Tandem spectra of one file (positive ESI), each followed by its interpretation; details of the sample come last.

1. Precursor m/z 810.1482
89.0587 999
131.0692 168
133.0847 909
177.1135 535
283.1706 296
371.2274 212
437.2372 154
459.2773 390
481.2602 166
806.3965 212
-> Small ions: 89.0587 C4H9O2+. Often a marker: 89.0587 (polyethylene glycol unit); isomers are possible. Retention time: 3.9 min.

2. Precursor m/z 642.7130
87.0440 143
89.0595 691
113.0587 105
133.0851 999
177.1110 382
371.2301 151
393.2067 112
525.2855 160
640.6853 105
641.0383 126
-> Small ions: 89.0595 C4H9O2+, 87.0440 C4H7O2+. Often a marker: 89.0595 (polyethylene glycol unit); isomers are possible. Retention time: 3.9 min.

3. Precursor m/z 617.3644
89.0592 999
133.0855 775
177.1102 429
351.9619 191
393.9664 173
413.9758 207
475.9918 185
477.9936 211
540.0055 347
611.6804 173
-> Small ions: 133.0855 C6H13O3+, 89.0592 C4H9O2+. Often a marker: 133.0855 (polyethylene glycol unit), 89.0592 (polyethylene glycol unit); isomers are possible. Retention time: 3.9 min.

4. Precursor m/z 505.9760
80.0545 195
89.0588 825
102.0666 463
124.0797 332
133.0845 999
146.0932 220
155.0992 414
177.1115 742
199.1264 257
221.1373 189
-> Small ions: 89.0588 C4H9O2+. Often a marker: 89.0588 (polyethylene glycol unit); isomers are possible. Retention time: 3.9 min.

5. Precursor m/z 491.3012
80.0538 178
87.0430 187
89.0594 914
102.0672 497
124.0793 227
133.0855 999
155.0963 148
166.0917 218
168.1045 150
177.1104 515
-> Ion formula probably C28H43O7+. This scan alone may not settle the call. Confidence 0.76. Retention time: 3.9 min.
Peaks:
  87.0430: C4H7O2+

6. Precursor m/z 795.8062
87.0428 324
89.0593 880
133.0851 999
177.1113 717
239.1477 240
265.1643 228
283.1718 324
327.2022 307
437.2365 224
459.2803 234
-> Small ions: 89.0593 C4H9O2+, 87.0428 C4H7O2+. Often a marker: 89.0593 (polyethylene glycol unit); isomers are possible. Retention time: 3.9 min.

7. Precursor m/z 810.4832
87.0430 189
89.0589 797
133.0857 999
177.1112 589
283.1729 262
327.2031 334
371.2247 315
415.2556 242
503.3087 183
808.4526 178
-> Small ions: 133.0857 C6H13O3+, 89.0589 C4H9O2+, 87.0430 C4H7O2+. Often a marker: 133.0857 (polyethylene glycol unit), 89.0589 (polyethylene glycol unit); isomers are possible. Retention time: 3.9 min.

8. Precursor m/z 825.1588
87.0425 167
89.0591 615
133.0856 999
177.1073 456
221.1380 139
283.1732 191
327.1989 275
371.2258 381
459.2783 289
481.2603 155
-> Small ions: 133.0856 C6H13O3+, 89.0591 C4H9O2+. Often a marker: 133.0856 (polyethylene glycol unit), 89.0591 (polyethylene glycol unit); isomers are possible. Retention time: 3.9 min.

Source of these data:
Sample origin: Homo sapiens
MS platform: maXis
Study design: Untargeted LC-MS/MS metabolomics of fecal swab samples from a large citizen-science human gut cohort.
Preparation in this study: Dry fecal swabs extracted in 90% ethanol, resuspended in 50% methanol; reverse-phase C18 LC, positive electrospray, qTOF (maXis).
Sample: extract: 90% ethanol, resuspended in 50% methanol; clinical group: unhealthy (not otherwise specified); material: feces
Project: AmericanGut3K dataset
Tags: Fecal
MassIVE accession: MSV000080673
